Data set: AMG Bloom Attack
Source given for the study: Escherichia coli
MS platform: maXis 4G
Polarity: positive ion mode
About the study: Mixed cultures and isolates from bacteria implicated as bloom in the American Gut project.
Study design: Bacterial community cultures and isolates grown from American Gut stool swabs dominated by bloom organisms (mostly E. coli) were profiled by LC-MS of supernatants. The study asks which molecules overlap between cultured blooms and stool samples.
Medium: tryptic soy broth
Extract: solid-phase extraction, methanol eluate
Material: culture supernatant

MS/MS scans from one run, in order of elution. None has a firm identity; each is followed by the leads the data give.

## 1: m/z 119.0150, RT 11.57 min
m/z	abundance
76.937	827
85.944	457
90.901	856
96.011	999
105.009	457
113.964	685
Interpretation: Likely inorganic or metal-containing ion.

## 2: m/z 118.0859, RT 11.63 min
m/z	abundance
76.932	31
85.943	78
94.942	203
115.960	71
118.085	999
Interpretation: Best ion formula, uncertain: C5H12NO2+.

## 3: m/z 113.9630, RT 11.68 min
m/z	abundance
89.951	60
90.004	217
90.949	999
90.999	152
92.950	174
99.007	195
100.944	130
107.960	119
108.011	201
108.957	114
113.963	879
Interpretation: Likely inorganic or metal-containing ion.

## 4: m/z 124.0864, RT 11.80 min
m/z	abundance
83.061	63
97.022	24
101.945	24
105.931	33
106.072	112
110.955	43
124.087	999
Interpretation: Ion formula C6H10N3+; adduct and structure open. This scan alone may not settle the call.

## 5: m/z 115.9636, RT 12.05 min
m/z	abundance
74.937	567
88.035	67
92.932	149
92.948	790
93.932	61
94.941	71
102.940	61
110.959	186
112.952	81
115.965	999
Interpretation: Likely inorganic or metal-containing ion.

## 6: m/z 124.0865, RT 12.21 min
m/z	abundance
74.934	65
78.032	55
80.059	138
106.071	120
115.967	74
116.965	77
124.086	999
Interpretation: Ion formula C6H10N3+; adduct and structure open. This scan alone may not settle the call.

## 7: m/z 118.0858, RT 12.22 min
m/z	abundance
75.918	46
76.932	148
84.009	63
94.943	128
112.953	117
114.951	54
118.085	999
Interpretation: Ion formula C5H12NO2+; adduct and structure open. This scan alone may not settle the call.

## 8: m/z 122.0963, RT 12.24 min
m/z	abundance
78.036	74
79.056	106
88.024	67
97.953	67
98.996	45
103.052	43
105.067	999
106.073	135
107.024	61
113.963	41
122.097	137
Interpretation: Ion formula C8H12N+; adduct and structure open. This scan alone may not settle the call.

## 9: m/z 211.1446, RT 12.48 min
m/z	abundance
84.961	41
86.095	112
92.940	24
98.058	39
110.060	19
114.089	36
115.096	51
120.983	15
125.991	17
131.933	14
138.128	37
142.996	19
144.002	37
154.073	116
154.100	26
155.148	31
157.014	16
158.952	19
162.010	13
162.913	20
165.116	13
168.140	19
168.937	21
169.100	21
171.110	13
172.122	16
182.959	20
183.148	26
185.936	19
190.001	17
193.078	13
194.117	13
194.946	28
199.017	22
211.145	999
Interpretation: Tentatively Cyclo(proline-leucine), CC(C)CC1NC(=O)C2CCCN2C1=O or a related isomer (C11H18N2O2, [M+H]+).

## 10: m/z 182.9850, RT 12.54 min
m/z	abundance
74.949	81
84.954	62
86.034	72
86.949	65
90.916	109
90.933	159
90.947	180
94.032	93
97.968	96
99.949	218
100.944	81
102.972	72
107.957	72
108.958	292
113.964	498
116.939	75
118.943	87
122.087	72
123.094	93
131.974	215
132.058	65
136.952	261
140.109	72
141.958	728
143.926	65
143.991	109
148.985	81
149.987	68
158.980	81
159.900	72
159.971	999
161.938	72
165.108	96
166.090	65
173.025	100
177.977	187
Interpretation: Likely inorganic or metal-containing ion. This scan alone may not settle the call.

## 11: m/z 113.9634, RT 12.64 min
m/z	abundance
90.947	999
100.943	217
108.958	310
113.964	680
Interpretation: Likely inorganic or metal-containing ion.

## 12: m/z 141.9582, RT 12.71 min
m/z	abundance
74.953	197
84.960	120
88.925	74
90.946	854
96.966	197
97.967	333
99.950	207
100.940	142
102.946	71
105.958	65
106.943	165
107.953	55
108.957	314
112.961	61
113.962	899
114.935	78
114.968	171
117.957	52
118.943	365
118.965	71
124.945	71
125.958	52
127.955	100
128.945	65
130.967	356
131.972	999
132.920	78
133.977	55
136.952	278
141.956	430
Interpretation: Likely inorganic or metal-containing ion.

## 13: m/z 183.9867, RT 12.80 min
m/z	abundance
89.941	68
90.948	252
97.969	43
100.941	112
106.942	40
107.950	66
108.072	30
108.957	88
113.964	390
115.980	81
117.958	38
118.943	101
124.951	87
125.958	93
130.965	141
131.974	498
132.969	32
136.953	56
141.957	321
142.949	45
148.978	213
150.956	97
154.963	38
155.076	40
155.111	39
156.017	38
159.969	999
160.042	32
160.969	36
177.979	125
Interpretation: Likely inorganic or metal-containing ion.

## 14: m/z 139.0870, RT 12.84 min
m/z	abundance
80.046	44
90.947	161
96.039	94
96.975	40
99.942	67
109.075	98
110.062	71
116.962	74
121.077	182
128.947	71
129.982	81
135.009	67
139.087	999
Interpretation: C7H11N2O+; most likely C7H10N2O as [M+H]+. No structure assigned.

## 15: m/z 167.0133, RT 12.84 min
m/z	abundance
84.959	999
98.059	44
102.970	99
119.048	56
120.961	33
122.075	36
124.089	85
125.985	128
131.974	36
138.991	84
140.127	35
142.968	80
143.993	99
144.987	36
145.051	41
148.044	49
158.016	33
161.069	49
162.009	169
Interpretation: Likely inorganic or metal-containing ion.

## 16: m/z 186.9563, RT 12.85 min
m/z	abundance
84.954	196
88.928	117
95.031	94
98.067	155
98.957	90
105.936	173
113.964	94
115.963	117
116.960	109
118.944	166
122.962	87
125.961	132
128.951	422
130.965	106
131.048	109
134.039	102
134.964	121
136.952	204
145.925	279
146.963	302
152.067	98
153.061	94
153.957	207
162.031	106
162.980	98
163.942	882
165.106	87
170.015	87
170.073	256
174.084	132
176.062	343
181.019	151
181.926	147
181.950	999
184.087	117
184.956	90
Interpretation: Likely inorganic or metal-containing ion. This scan alone may not settle the call.

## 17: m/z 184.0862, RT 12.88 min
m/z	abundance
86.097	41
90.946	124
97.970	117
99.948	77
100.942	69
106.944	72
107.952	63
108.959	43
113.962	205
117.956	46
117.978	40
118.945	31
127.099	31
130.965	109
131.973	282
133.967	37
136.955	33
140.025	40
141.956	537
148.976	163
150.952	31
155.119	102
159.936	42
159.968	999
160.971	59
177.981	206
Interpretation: Likely inorganic or metal-containing ion.

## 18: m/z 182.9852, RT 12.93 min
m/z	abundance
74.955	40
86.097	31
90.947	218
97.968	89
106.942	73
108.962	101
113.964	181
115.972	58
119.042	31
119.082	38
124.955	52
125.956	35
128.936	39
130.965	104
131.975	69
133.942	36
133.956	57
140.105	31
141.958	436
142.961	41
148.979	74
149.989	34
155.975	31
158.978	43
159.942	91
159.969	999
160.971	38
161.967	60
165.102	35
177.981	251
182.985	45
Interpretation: Likely inorganic or metal-containing ion.
